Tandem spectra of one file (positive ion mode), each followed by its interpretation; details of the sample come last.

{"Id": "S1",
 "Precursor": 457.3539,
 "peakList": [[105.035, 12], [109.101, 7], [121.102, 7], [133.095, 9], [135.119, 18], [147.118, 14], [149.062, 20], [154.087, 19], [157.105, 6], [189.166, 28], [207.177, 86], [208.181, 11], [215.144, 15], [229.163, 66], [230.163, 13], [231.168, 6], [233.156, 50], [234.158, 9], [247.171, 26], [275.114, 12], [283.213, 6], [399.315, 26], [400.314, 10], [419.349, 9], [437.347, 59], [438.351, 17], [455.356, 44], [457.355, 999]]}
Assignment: Best ion formula, uncertain: C24H50NaO6+. Another ion of the same compound would help confirm this. RT 7.6 min.

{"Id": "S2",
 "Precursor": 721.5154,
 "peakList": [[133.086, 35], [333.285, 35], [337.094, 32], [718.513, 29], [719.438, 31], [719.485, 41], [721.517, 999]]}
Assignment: Best ion formula, uncertain: C36H74NaO12+. Another ion of the same compound would help confirm this. RT 7.9 min.

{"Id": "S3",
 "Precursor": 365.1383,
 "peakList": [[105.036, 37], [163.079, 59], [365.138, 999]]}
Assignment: Ion formula C20H22NaO5+; adduct and structure open. This scan alone may not settle the call. RT 8.2 min.

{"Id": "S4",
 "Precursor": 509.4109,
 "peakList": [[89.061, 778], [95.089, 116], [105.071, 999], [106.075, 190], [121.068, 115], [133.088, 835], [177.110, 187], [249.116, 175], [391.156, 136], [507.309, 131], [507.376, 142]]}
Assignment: Ion C27H57O8+, likely [M+H]+ of C27H56O8; structure open. This scan alone may not settle the call. RT 7.7 min.
Ranked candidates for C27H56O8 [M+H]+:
  CCCCCCCCCCCCCOCCOCCOCCOCCOCCOCCOCCO 0.09
  CC(C)CCCCCCCCCCOCCOCCOCCOCCOCCOCCOCCO 0.07
  something else 0.84
Assigned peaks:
  m/z 105.071 C8H9+

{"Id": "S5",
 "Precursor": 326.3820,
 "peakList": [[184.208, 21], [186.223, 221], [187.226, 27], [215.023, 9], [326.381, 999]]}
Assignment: Tentatively Didecyl-dimethylammonium, CCCCCCCCCC[N+](C)(C)CCCCCCCCCC or a related isomer (C22H48N, [M]+). This scan alone may not settle the call. RT 7.9 min.
Ranked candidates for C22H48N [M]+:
  Didecyl-dimethylammonium, CCCCCCCCCC[N+](C)(C)CCCCCCCCCC 0.64
  something else 0.36
Assigned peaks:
  m/z 184.208 C12H26N+
  m/z 186.223 C12H28N+
  m/z 326.381 precursor

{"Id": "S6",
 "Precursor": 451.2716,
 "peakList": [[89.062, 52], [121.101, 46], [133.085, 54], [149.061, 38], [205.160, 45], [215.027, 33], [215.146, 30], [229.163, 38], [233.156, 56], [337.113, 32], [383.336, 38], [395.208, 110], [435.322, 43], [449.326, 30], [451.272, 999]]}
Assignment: Best ion formula, uncertain: C23H40NaO7+. Another ion of the same compound would help confirm this. RT 7.9 min.
Assigned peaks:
  m/z 89.062 C4H9O2+
  m/z 121.101 C9H13+
  m/z 133.085 C6H13O3+
  m/z 149.061 C9H9O2+
  m/z 205.160 C14H21O+
  m/z 233.156 C15H21O2+
  m/z 395.208 C19H32NaO7+ (loss of C4H8)
  m/z 451.272 precursor

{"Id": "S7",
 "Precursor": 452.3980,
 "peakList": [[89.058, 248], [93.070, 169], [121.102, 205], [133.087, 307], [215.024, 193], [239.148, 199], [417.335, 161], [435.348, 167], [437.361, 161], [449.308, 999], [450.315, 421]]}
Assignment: Best ion formula, uncertain: C24H54NO6+. This scan alone may not settle the call. Much of the strong signal is not assigned to this ion. RT 8.1 min.

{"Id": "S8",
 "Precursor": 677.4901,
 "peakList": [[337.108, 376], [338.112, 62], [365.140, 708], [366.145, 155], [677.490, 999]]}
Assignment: Best ion formula, uncertain: C34H70NaO11+. Another ion of the same compound would help confirm this. RT 7.8 min.

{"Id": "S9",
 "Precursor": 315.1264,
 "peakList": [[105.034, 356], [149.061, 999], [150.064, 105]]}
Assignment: [M+H]+ of C18H18O5; probably Diethylene glycol dibenzoate, O=C(OCCOCCOC(=O)c1ccccc1)c1ccccc1 or a near isomer. RT 7.8 min.
Ranked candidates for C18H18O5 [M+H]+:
  Diethylene glycol dibenzoate, O=C(OCCOCCOC(=O)c1ccccc1)c1ccccc1 0.45
  something else 0.55
Assigned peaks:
  m/z 105.034 C7H5O+
  m/z 149.061 C9H9O2+

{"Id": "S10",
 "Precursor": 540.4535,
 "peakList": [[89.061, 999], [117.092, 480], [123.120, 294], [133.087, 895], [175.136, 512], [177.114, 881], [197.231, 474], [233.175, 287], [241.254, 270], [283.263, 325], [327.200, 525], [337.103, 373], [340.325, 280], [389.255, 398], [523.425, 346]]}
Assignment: Best ion formula, uncertain: C28H62NO8+. This scan alone may not settle the call. RT 7.9 min.
Assigned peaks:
  m/z 117.092 C6H13O2+
  m/z 233.175 C12H25O4+
  m/z 241.254 C16H33O+
  m/z 283.263 C18H35O2+
  m/z 327.200 C14H31O8+
  m/z 523.425 C28H59O8+ (loss of NH3)

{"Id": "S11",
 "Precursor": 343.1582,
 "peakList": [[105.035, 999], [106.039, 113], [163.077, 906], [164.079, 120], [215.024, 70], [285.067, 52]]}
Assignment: [M+H]+ of C20H22O5; best candidate, uncertain: Di(propylene glycol) dibenzoate, CC(COCC(C)OC(=O)c1ccccc1)OC(=O)c1ccccc1. RT 8.0 min.
Ranked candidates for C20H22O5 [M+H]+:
  Di(propylene glycol) dibenzoate, CC(COCC(C)OC(=O)c1ccccc1)OC(=O)c1ccccc1 0.60
  2-(2-benzoyloxypropoxy)propyl benzoate, CC(COC(=O)c1ccccc1)OCC(C)OC(=O)c1ccccc1 0.11
  3-(3-benzoyloxypropoxy)propyl benzoate, O=C(OCCCOCCCOC(=O)c1ccccc1)c1ccccc1 0.10
  2-(1-benzoyloxypropan-2-yloxy)propyl benzoate, CC(COC(=O)c1ccccc1)OC(C)COC(=O)c1ccccc1 0.09
  something else 0.10
Assigned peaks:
  m/z 105.035 C7H5O+
  m/z 163.077 C10H11O2+

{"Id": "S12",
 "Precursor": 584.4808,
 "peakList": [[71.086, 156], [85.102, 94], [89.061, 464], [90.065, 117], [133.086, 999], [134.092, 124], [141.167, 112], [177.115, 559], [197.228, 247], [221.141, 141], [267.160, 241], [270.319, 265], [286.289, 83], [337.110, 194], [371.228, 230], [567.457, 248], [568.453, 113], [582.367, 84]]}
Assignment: Best ion formula, uncertain: C30H66NO9+. This scan alone may not settle the call. RT 7.8 min.
Assigned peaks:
  m/z 71.086 C5H11+
  m/z 85.102 C6H13+
  m/z 89.061 C4H9O2+
  m/z 133.086 C6H13O3+
  m/z 197.228 C14H29+
  m/z 221.141 C10H21O5+
  m/z 267.160 C15H23O4+
  m/z 270.319 C18H40N+
  m/z 371.228 C16H35O9+

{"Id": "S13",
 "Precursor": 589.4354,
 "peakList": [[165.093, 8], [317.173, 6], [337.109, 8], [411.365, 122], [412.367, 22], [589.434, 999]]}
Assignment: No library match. Candidate ion formulas, none certain: C32H61O9+ 0.10. RT 8.1 min.

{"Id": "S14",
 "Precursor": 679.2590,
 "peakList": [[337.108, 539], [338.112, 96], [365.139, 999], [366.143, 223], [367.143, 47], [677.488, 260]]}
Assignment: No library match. Candidate ion formulas, none certain: C33H43O15+ 0.45; C31H44NaO15+ 0.08. RT 8.0 min.

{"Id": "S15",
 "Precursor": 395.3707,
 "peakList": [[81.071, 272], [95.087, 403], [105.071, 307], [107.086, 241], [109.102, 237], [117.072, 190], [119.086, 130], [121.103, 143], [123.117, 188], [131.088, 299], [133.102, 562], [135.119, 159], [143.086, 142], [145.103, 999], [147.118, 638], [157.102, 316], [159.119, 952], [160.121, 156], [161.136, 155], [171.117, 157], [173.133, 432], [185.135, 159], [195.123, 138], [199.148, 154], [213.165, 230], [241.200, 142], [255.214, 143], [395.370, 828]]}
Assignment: Ion C29H47+, likely [M+H-2H2O]+ of C29H50O2; structure open. Class: Steroids and steroid derivatives. RT 7.8 min.
Assigned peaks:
  m/z 81.071 C6H9+
  m/z 95.087 C7H11+
  m/z 105.071 C8H9+
  m/z 107.086 C8H11+
  m/z 109.102 C8H13+
  m/z 119.086 C9H11+
  m/z 121.103 C9H13+
  m/z 123.117 C9H15+
  m/z 131.088 C10H11+
  m/z 133.102 C10H13+
  m/z 135.119 C10H15+
  m/z 143.086 C11H11+
  m/z 145.103 C11H13+
  m/z 147.118 C11H15+
  m/z 157.102 C12H13+
  m/z 159.119 C12H15+
  m/z 171.117 C13H15+
  m/z 173.133 C13H17+
  m/z 185.135 C14H17+
  m/z 199.148 C15H19+
  m/z 213.165 C16H21+
  m/z 395.370 precursor

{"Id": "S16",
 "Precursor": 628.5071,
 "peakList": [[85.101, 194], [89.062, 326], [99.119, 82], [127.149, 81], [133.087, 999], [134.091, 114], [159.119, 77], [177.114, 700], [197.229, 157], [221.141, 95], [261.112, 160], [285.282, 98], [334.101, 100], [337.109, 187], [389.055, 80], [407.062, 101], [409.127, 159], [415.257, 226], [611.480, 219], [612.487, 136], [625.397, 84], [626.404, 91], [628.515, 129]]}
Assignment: Best ion formula, uncertain: C32H70NO10+. This scan alone may not settle the call. RT 7.8 min.
Ranked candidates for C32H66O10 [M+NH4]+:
  CCCCCCCCCCCCCCOCCOCCOCCOCCOCCOCCOCCOCCOCCO 0.26
  CCCCCCCCOCCOCCOCCOCCOCCOCCOCCOCCOCCOCCCCCC 0.03
  CCCCCCCOCCOCCOCCOCCOCCOCCOCCOCCOCCOCCCCCCC 0.03
  something else 0.68
Assigned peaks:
  m/z 85.101 C6H13+
  m/z 127.149 C9H19+
  m/z 133.087 C6H13O3+
  m/z 177.114 C8H17O4+
  m/z 285.282 C18H37O2+
  m/z 415.257 C18H39O10+
  m/z 611.480 C32H67O10+ (loss of NH3)

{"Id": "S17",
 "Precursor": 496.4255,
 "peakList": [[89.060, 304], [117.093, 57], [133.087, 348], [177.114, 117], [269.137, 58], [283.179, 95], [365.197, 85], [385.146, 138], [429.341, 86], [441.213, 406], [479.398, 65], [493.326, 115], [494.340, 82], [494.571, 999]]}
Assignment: Best ion formula, uncertain: C26H58NO7+. This scan alone may not settle the call. Much of the strong signal is not assigned to this ion. RT 8.1 min.

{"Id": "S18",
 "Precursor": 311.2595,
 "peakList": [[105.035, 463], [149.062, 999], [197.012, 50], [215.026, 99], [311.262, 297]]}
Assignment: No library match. Candidate ion formulas, none certain: C19H35O3+ 0.58. RT 7.6 min.

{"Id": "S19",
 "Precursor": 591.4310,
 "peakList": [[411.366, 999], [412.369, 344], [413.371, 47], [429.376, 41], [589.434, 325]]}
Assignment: Best ion formula, uncertain: C35H59O7+. This scan alone may not settle the call. RT 8.0 min.
Ranked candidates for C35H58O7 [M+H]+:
  CCC(CCC(C)C1CCC2C3C(=O)C=C4CC(OC5OC(CO)C(O)C(O)C5O)CCC4(C)C3CCC12C)C(C)C 0.18
  something else 0.82
Assigned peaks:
  m/z 411.366 C29H47O+
  m/z 429.376 C29H49O2+

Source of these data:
Sample origin: Homo sapiens
MS platform: maXis
Preparation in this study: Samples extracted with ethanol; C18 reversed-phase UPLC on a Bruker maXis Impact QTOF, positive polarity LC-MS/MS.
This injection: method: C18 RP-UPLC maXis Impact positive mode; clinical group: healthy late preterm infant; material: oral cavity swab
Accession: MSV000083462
